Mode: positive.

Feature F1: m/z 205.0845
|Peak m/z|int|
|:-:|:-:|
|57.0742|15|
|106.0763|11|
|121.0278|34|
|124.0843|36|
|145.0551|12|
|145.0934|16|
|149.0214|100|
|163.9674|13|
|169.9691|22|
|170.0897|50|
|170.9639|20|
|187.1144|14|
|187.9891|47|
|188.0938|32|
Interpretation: Ion formula probably C12H13O3+. This scan alone may not settle the call. Much of the strong signal is not assigned to this ion. RT = 65 s

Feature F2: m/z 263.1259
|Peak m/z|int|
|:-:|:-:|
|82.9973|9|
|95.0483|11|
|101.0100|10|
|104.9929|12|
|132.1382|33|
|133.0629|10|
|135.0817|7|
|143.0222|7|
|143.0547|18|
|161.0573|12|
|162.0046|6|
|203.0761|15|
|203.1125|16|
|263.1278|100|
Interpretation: Low-mass fragments fit 135.0817 C9H11O+, 132.1382 C7H18NO+. RT = 65 s

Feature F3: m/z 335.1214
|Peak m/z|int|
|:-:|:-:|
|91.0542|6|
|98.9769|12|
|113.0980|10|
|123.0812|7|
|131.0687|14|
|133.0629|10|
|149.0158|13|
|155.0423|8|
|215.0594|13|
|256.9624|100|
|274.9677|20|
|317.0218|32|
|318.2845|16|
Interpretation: Low-mass fragments fit 123.0812 C8H11O+, 91.0542 C7H7+. RT = 66 s

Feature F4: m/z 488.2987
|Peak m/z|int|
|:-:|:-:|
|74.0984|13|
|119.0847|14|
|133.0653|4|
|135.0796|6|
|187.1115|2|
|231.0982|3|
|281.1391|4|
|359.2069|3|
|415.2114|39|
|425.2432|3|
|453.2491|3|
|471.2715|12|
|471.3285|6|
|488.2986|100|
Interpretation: Ion formula probably C28H42NO6+. RT = 67 s.
Assigned peaks: 119.0847 C9H11+; 133.0653 C9H9O+; 135.0796 C9H11O+; 187.1115 C13H15O+; 281.1391 C15H21O5+; 415.2114 C24H31O6+ (loss of C4H11N); 471.2715 C28H39O6+ (loss of NH3); 488.2986 precursor

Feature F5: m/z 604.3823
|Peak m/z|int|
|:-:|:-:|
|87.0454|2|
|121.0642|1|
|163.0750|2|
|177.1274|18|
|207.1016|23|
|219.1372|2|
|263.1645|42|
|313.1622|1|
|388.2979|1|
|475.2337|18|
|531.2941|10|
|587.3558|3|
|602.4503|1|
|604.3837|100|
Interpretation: Likely Cc1cc(CCC(=O)OCCOCCOCCOC(=O)CCc2cc(C)c(O)c(C(C)(C)C)c2)cc(C(C)(C)C)c1O (C34H50O8, [M+NH4]+). Class: Benzene and substituted derivatives. RT = 67 s.
Structure candidates for C34H50O8 [M+NH4]+, most likely first: Cc1cc(CCC(=O)OCCOCCOCCOC(=O)CCc2cc(C)c(O)c(C(C)(C)C)c2)cc(C(C)(C)C)c1O: 0.81; Cc1cc(O)c(C(C)(C)C)cc1CCC(=O)OCCOCCOCCOC(=O)CCc1cc(C(C)(C)C)c(O)cc1C: 0.05; none of these: 0.14
Assigned peaks: 163.0750 C10H11O2+; 177.1274 C12H17O+ (piece *Cc1cc(C)c(O)c(C(C)(C)C)c1); 207.1016 C12H15O3+; 219.1372 C14H19O2+ (piece *C(=O)CCc1cc(C)c(O)c(C(C)(C)C)c1); 263.1645 C16H23O3+ (piece *CCOC(=O)CCc1cc(C)c(O)c(C(C)(C)C)c1); 475.2337 C26H35O8+; 531.2941 C30H43O8+ (loss of C4H11N); 587.3558 C34H51O8+ (loss of NH3); 604.3837 precursor

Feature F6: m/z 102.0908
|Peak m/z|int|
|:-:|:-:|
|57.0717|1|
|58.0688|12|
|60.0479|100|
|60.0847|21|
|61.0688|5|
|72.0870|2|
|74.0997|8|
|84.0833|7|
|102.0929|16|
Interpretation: Ion formula probably C5H12NO+. RT = 67 s

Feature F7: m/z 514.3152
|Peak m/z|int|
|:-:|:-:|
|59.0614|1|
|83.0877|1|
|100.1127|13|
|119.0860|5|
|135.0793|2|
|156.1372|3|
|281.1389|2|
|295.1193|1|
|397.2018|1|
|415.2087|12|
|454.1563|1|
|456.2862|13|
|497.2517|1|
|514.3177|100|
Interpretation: Candidate ion formulas, none certain: C30H44NO6+ (score 0.42, explains 86%). Low-mass fragments fit 119.0860 C9H11+, 100.1127 C6H14N+. RT = 69 s

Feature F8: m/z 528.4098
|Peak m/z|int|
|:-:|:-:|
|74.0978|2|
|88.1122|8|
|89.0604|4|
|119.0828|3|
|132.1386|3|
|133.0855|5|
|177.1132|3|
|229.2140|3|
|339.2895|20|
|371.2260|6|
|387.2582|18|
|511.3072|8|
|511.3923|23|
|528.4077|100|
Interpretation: Composition C26H58NO9+; not identified further. This scan alone may not settle the call. RT = 69 s

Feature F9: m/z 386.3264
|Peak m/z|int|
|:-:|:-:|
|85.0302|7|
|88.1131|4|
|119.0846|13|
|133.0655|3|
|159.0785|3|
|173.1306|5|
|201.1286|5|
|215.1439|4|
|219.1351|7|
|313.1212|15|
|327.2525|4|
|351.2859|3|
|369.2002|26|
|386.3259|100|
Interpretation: Ion formula probably C22H44NO4+. RT = 70 s

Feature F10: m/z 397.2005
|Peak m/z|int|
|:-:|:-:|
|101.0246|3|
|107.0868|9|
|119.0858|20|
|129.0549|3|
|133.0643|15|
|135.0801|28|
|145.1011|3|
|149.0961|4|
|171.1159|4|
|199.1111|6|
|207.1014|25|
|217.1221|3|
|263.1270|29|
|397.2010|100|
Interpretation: Ion formula probably C24H29O5+. RT = 70 s.
Structure candidates for C24H30O6 [M+H-H2O]+, most likely first: Dimethyldibenzylidene sorbitol, Cc1ccc(C2OC3COC(c4ccc(C)c(C)c4)OC3C(C(O)CO)O2)cc1C: 0.10; Cc1cc(C)cc(C2OC3COC(c4cc(C)cc(C)c4)OC3C(C(O)CO)O2)c1: 0.03; none of these: 0.87
Assigned peaks: 101.0246 C4H5O3+; 107.0868 C8H11+; 119.0858 C9H11+; 129.0549 C6H9O3+; 133.0643 C9H9O+; 135.0801 C9H11O+; 145.1011 C11H13+; 149.0961 C10H13O+; 171.1159 C13H15+; 199.1111 C14H15O+; 207.1014 C12H15O3+; 217.1221 C14H17O2+; 263.1270 C15H19O4+; 397.2010 precursor

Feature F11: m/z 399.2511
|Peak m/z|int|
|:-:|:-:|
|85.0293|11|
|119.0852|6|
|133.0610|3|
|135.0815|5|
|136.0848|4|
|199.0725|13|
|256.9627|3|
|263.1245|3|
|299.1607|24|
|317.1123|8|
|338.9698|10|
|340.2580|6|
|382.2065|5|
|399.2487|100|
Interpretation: Likely Tri(butoxyethyl)phosphate, CCCCOCCOP(=O)(OCCOCCCC)OCCOCCCC (C18H39O7P, [M+H]+). RT = 70 s.
Structure candidates for C18H39O7P [M+H]+, most likely first: Tri(butoxyethyl)phosphate, CCCCOCCOP(=O)(OCCOCCCC)OCCOCCCC: 0.87; none of these: 0.13
Assigned peaks: 85.0293 C4H5O2+; 119.0852 C9H11+; 135.0815 C9H11O+; 199.0725 C6H16O5P+; 299.1607 C12H28O6P+ (piece *OP(=O)(OCCOCCCC)OCCOCCCC); 399.2487 precursor

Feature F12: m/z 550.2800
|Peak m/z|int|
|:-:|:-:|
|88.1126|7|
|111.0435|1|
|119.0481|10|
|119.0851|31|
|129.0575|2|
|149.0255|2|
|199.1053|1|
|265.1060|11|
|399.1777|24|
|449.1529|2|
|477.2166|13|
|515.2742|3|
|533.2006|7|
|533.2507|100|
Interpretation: Ion formula probably C32H40NO7+. RT = 71 s.
Assigned peaks: 119.0481 C8H7O+; 119.0851 C9H11+; 265.1060 C14H17O5+; 399.1777 C23H27O6+; 477.2166 C28H31NO6+•; 533.2507 C32H37O7+ (loss of NH3)

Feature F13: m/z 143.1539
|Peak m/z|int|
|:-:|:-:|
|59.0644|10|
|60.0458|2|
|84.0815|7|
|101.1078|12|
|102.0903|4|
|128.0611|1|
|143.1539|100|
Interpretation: Ion C8H19N2+, likely [M+H]+ of C8H18N2; structure open. Class: Organonitrogen compounds. RT = 72 s.
Structure candidates for C8H18N2 [M+H]+, most likely first: N,N'-di(propan-2-yl)ethene-1,2-diamine, CC(C)NC=CNC(C)C: 0.06; N,N'-di(propan-2-yl)ethanimidamide, CC(=NC(C)C)NC(C)C: 0.06; none of these: 0.88
Assigned peaks: 84.0815 C5H10N+ (loss of C3H9N); 101.1078 C5H13N2+ (loss of C3H6); 143.1539 precursor

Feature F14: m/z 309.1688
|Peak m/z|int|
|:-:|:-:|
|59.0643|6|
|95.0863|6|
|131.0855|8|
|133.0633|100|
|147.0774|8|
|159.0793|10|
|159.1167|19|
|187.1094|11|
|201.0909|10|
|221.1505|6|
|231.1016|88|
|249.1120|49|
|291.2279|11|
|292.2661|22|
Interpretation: Low-mass fragments fit 159.1167 C12H15+, 131.0855 C10H11+, 95.0863 C7H11+. RT = 73 s

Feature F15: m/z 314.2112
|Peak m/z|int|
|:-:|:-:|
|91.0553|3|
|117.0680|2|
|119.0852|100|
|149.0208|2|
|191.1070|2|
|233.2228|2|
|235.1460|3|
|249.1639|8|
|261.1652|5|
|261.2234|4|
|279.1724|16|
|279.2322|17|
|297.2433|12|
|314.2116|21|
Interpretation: Ion C20H28NO2+, likely [M+NH4]+ of C20H24O2; structure open. RT = 73 s.
Assigned peaks: 119.0852 C9H11+; 249.1639 C19H21+ (loss of CH7NO2); 261.1652 C20H21+ (loss of 2 H2O + NH3); 279.1724 C20H23O+ (loss of H2O + NH3); 314.2116 precursor

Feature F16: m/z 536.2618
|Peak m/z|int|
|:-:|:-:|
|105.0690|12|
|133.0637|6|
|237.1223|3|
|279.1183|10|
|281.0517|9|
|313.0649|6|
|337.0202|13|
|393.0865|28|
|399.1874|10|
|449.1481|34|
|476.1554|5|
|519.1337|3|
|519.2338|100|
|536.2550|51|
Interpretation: Candidate ion formulas, none certain: C31H38NO7+ (score 0.22, explains 67%); C23H42N3O9S+ (score 0.10, explains 72%). Neutral losses: NH3 to 519.2338. RT = 74 s

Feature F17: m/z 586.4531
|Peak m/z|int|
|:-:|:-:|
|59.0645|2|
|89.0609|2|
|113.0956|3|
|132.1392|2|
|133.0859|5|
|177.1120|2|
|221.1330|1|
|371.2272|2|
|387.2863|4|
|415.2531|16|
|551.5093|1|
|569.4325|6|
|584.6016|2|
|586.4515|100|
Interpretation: Ion C29H64NO10+, likely [M+NH4]+ of C29H60O10; structure open. Class: Organooxygen compounds. This scan alone may not settle the call. RT = 74 s.
Structure candidates for C29H60O10 [M+NH4]+, most likely first: CCCCCCCCCCCOCCOCCOCCOCCOCCOCCOCCOCCOCCO: 0.22; CCCCCCCCCC(C)OCCOCCOCCOCCOCCOCCOCCOCCOCCO (in silico): 0.05; none of these: 0.73
Assigned peaks: 89.0609 C4H9O2+; 113.0956 C7H13O+; 133.0859 C6H13O3+; 177.1120 C8H17O4+; 221.1330 C17H17+; 371.2272 C16H35O9+; 415.2531 C18H39O10+; 586.4515 precursor

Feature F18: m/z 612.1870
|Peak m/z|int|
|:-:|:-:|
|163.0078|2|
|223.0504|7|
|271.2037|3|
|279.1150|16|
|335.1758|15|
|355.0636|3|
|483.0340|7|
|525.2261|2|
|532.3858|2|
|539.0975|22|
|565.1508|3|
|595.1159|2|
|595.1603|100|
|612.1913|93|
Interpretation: Candidate ion formulas, none certain: C22H34N3O17+ (score 0.60, explains 83%). Under C22H34N3O17+: fragment formulas: 595.1603 C22H31N2O17+, 539.0975 C18H23N2O17+, 483.0340 C14H15N2O17+, 335.1758 C21H23N2O2+, 223.0504 C13H7N2O2+. Neutral losses: NH3 to 595.1603. RT = 74 s

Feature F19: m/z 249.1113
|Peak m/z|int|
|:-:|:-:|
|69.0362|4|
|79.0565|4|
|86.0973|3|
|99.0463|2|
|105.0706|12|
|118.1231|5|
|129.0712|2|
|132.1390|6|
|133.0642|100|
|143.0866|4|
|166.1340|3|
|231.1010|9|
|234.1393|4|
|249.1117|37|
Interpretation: Ion formula probably C14H17O4+. The call may need more than this one scan. RT = 75 s.
Assigned peaks: 105.0706 C8H9+; 133.0642 C9H9O+; 143.0866 C11H11+; 231.1010 C14H15O3+ (loss of H2O); 249.1117 precursor

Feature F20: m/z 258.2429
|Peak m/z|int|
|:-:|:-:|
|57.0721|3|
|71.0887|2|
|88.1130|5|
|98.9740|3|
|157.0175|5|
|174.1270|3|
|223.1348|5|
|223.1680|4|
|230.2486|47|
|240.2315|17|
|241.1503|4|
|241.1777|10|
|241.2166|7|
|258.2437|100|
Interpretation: Ion C15H32NO2+, likely [M+H]+ of C15H31NO2; structure open. RT = 75 s.
Structure candidates for C15H31NO2 [M+H]+, most likely first: 10-hydroxy-N-pentyldecanamide, CCCCCNC(=O)CCCCCCCCCO: 0.17; NAE 13:0, CCCCCCCCCCCCC(=O)NCCO: 0.06; CC(C)CCNC(=O)CCCCCCCCCO: 0.06; none of these: 0.71
Assigned peaks: 88.1130 C5H14N+; 230.2486 C14H32NO+ (loss of CO); 240.2315 C15H30NO+ (loss of H2O); 241.2166 C15H29O2+ (loss of NH3); 258.2437 precursor

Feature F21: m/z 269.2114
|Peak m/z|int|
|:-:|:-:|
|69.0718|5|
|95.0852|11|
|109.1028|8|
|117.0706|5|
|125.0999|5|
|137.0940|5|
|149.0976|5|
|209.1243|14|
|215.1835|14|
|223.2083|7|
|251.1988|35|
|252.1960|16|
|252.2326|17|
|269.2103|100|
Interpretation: Composition C16H29O3+; not identified further. RT = 75 s

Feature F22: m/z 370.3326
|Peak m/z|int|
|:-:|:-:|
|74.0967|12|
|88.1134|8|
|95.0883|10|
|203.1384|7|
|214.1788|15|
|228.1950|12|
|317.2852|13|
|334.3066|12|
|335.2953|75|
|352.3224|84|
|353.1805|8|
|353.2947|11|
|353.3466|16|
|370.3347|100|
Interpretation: Ion C22H44NO3+, likely [M+H]+ of C22H43NO3; structure open. RT = 75 s.
Assigned peaks: 74.0967 C4H12N+; 214.1788 C12H24NO2+; 228.1950 C13H26NO2+; 317.2852 C22H37O+ (loss of 2 H2O + NH3); 335.2953 C22H39O2+ (loss of H2O + NH3); 352.3224 C22H42NO2+ (loss of H2O); 370.3347 precursor

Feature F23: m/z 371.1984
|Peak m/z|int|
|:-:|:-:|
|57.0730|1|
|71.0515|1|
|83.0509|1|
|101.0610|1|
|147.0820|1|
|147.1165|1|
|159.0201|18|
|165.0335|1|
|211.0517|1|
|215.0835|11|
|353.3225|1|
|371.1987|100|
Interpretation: Likely metal adduct ion. RT = 75 s

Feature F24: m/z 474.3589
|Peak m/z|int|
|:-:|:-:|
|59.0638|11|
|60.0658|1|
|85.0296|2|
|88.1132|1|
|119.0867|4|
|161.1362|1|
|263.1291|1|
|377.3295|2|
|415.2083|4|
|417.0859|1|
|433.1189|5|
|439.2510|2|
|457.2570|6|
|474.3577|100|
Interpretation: Low-mass fragments fit 119.0867 C9H11+, 88.1132 C5H14N+, 85.0296 C4H5O2+. RT = 76 s

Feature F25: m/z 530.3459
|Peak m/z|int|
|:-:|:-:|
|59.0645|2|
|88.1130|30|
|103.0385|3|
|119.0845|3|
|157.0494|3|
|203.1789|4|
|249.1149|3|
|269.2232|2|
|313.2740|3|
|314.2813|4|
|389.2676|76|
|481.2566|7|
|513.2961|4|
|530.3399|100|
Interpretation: Candidate ion formulas, none certain: C31H48NO6+ (score 0.30, explains 73%). Low-mass fragments fit 88.1130 C5H14N+. RT = 76 s

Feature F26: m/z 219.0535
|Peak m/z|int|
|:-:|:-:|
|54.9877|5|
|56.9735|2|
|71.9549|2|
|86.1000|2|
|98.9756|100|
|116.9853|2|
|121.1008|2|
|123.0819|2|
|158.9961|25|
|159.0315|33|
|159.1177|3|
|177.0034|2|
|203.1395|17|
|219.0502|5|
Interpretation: Likely metal adduct ion. RT = 77 s

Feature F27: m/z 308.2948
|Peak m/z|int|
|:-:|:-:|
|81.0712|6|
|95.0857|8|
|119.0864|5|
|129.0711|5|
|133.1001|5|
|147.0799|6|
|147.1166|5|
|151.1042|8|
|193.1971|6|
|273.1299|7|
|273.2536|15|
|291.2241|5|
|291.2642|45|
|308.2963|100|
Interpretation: Composition C20H38NO+; not identified further. RT = 78 s

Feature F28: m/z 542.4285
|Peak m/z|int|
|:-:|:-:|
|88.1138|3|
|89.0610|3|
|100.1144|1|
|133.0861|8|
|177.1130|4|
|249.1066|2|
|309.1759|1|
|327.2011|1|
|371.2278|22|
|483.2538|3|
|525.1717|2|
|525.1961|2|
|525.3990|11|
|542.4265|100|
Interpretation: Ion formula probably C27H60NO9+. RT = 79 s.
Structure candidates for C27H56O9 [M+NH4]+, most likely first: CCCCCCCCCCCOCCOCCOCCOCCOCCOCCOCCOCCO: 0.20; CCCCCCCCCC(C)OCCOCCOCCOCCOCCOCCOCCOCCO (in silico): 0.06; none of these: 0.74
Assigned peaks: 133.0861 C6H13O3+; 177.1130 C8H17O4+; 327.2011 C14H31O8+; 371.2278 C16H35O9+; 525.3990 C27H57O9+ (loss of NH3); 542.4265 precursor

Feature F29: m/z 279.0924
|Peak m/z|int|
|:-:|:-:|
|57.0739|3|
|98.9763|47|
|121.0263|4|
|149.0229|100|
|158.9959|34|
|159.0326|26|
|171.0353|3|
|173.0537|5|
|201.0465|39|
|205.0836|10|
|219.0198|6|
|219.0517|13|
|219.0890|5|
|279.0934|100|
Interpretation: Composition C18H16OP+; not identified further. Much of the strong signal is not assigned to this ion. RT = 80 s

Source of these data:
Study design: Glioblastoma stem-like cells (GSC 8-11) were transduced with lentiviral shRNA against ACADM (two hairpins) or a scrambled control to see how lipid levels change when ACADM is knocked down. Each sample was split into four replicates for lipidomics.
Sample: run type: pooled QC
Data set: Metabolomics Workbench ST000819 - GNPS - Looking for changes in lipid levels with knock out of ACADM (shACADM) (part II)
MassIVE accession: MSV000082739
